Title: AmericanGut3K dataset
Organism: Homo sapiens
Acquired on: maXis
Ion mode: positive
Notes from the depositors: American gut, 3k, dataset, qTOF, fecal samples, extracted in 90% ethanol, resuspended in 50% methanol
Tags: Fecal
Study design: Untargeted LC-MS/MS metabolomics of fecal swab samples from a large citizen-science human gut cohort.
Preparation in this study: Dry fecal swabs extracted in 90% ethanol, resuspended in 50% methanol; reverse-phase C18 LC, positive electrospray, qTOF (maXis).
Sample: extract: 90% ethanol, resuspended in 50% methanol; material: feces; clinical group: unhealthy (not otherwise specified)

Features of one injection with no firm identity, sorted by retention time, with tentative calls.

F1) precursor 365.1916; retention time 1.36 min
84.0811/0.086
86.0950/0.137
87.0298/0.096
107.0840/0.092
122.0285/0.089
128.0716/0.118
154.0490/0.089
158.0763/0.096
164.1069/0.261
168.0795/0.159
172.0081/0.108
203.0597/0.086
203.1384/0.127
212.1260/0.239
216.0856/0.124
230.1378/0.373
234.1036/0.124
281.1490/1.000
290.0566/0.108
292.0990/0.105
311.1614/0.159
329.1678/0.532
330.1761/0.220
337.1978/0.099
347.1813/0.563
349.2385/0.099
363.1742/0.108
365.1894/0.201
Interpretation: Mass differences fit H2O to 347.1813, 2 H2O to 329.1678, C6H10O5 to 203.1384. Assigned ions: 347.1813 C15H27N2O7+, 329.1678 C15H25N2O6+, 281.1490 C14H21N2O4+. Ion formula probably C15H29N2O8+.

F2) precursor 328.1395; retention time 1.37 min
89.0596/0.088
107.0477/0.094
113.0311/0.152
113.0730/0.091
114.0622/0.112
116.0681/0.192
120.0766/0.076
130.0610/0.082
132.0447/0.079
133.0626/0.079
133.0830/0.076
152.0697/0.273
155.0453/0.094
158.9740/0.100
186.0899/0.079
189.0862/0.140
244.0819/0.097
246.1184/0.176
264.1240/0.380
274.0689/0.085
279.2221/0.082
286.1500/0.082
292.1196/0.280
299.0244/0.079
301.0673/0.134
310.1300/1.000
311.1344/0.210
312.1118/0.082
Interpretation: Mass differences fit CH2O2 + H2O to 264.1240. Ion formula C15H22NO7+; adduct and structure open. A better scan would help confirm this.

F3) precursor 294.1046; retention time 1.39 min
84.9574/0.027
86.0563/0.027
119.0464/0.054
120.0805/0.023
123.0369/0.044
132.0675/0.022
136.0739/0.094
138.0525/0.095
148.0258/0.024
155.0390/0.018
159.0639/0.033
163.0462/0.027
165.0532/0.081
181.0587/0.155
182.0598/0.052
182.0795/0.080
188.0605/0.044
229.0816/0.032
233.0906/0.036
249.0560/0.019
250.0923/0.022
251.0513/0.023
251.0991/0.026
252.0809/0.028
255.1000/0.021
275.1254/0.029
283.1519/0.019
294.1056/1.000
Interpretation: Mass differences fit HNCO to 251.0991.

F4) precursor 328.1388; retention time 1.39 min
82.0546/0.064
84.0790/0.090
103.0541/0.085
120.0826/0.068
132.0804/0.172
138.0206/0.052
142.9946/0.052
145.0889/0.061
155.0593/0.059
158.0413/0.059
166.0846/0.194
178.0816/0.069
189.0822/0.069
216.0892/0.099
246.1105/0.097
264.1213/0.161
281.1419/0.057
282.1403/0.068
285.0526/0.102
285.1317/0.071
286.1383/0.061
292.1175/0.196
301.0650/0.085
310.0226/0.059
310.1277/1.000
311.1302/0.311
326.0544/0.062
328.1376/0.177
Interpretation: Mass differences fit H2O to 310.1277, 2 H2O to 292.1175, CH2O2 + H2O to 264.1213, C6H10O5 to 166.0846. Assigned ions: 310.1277 C15H20NO6+, 292.1175 C15H18NO5+, 166.0846 C9H12NO2+. Ion C15H22NO7+, likely [M+H]+ of C15H21NO7; structure open.

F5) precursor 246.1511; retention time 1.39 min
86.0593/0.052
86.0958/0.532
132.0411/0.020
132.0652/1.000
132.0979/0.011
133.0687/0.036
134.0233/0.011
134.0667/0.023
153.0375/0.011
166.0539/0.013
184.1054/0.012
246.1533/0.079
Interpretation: Low-mass fragments fit 86.0958 C5H12N+, 86.0593 C4H8NO+.

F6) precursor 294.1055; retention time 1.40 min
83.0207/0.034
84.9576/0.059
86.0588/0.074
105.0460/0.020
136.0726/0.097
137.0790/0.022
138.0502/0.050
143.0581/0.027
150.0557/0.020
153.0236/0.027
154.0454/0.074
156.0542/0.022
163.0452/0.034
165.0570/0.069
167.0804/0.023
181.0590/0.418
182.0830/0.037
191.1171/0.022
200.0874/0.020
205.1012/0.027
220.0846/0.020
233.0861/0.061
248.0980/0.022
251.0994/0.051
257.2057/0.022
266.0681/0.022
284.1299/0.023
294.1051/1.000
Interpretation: Mass differences fit HNCO to 251.0994. Low-mass fragments fit 156.0542 C9H6N3+, 86.0588 C4H8NO+.

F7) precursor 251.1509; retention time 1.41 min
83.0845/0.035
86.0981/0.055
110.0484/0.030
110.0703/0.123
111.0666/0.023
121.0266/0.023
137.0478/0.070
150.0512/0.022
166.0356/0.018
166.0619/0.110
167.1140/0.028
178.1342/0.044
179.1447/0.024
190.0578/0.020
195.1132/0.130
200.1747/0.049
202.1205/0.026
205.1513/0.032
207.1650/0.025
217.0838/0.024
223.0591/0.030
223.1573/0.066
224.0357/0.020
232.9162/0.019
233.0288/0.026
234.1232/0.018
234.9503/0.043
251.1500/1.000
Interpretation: Mass differences fit NH3 to 234.1232. Ion formula probably C12H19N4O2+. A better scan would help confirm this.

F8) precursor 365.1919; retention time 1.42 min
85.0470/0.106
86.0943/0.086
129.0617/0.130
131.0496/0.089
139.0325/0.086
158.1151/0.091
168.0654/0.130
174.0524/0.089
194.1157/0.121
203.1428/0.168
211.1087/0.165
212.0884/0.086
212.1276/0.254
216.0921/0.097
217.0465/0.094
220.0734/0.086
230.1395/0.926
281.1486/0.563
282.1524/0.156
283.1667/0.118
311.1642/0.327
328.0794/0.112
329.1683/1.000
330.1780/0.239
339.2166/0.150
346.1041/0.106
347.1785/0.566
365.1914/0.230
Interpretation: Mass differences fit 2 H2O to 329.1683. Main product ions: 347.1785 C15H27N2O7+, 329.1683 C15H25N2O6+. Ion formula probably C15H29N2O8+.

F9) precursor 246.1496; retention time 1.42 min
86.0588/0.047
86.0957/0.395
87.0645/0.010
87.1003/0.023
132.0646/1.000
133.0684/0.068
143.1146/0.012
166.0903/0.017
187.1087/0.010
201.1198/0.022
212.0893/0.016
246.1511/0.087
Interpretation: Low-mass fragments fit 86.0957 C5H12N+.

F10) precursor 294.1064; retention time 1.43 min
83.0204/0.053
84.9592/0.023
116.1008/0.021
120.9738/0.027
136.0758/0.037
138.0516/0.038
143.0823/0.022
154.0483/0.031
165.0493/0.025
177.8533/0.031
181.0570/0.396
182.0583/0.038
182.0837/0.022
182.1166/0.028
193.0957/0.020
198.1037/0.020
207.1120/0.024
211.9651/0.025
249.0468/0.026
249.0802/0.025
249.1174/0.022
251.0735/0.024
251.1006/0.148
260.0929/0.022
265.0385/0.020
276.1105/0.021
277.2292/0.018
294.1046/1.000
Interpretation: Mass differences fit HNCO to 251.1006. Ion C11H17N3NaO5+, likely [M+Na]+ of C11H17N3O5; structure open. Class: Carboxylic acids and derivatives. This ion alone may not settle the call.

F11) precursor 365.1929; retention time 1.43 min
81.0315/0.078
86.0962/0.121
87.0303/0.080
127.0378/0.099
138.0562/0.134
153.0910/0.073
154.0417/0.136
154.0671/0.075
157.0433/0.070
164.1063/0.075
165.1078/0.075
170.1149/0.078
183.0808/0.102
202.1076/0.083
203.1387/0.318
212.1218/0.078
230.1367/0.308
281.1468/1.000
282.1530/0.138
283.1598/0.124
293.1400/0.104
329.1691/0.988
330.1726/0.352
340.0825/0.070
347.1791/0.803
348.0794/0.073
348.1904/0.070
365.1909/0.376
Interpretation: Mass differences fit 2 H2O to 329.1691, C6H10O5 to 203.1387. Ion formula probably C15H29N2O8+. A better scan would help confirm this.

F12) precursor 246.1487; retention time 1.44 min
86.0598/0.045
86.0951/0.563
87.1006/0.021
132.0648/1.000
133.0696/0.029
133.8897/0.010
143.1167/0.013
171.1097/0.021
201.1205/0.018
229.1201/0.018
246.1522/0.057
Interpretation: Low-mass fragments fit 86.0951 C5H12N+.

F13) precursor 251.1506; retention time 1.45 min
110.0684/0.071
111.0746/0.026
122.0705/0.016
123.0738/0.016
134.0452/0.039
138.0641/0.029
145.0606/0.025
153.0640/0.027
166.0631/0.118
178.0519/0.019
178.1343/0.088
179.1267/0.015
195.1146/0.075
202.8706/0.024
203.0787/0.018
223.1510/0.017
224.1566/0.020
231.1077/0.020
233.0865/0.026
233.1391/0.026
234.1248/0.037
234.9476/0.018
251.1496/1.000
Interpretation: Mass differences fit H2O to 233.1391. Ion formula probably C12H19N4O2+. A better scan would help confirm this.

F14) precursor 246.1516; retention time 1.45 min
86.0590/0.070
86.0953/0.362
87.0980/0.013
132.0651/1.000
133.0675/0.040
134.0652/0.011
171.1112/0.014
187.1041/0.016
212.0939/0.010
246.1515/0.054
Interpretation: Low-mass fragments fit 86.0953 C5H12N+, 86.0590 C4H8NO+.

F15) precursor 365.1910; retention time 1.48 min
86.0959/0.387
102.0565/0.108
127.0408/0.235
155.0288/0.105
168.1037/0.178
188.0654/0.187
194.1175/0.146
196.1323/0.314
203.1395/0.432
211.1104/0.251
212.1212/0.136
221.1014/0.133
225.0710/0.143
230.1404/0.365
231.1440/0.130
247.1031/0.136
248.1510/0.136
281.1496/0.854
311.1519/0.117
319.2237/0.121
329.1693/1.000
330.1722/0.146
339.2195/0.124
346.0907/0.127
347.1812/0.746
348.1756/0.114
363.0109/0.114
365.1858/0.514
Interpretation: Mass differences fit 2 H2O to 329.1693. Ranked ion formulas (unconfirmed): C15H29N2O8+ (score 0.52, explains 70%). If right, neutral C15H28N2O8, [M+H]+. Under C15H29N2O8+: assigned ions: 329.1693 C15H25N2O6+, 281.1496 C14H21N2O4+.

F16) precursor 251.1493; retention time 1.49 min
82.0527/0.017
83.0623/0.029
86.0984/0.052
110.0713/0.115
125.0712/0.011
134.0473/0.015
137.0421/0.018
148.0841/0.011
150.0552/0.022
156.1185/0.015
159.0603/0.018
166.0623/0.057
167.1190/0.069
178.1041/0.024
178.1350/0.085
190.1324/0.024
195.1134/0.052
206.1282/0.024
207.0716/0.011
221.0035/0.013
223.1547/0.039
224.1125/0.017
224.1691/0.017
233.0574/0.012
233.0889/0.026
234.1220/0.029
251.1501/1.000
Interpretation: Mass differences fit NH3 to 234.1220, CO to 223.1547, CH3NO to 206.1282. Main product ions: 234.1220 C12H16N3O2+, 223.1547 C11H19N4O+, 206.1282 C11H16N3O+, 110.0713 C5H8N3+. Ion C12H19N4O2+, likely [M+H]+ of C12H18N4O2; structure open.

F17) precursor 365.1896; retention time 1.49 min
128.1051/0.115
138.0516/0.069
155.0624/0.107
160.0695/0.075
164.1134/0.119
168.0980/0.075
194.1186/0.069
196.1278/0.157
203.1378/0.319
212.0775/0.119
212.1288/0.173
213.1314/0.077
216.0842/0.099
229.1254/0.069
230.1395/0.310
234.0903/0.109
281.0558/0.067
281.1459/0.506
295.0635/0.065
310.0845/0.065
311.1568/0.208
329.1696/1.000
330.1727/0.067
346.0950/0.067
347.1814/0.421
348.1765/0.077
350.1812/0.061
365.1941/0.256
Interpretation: Mass differences fit 3 H2O to 311.1568, C6H10O5 to 203.1378. Ion formula probably C15H29N2O8+. A better scan would help confirm this.

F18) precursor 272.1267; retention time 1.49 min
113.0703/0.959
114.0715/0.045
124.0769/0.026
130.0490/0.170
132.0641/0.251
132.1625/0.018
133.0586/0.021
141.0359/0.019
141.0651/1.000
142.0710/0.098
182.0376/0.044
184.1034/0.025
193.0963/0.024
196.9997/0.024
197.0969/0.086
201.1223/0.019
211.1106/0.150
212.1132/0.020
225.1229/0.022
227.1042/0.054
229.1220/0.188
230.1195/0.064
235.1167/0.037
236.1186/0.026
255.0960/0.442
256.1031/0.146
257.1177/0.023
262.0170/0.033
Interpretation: Low-mass fragments fit 130.0490 C5H8NO3+, 113.0703 C5H9N2O+.

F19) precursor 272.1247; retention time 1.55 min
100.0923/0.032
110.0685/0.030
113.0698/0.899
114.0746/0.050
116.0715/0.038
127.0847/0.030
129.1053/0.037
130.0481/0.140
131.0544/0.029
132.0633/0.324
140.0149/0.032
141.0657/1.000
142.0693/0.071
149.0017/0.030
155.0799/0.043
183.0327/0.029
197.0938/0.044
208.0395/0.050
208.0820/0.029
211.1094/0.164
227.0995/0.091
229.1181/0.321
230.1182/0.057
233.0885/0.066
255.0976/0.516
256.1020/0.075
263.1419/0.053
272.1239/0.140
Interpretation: Mass differences fit NH3 to 255.0976, HNCO to 229.1181. Ion formula probably C11H18N3O5+. A better scan would help confirm this.
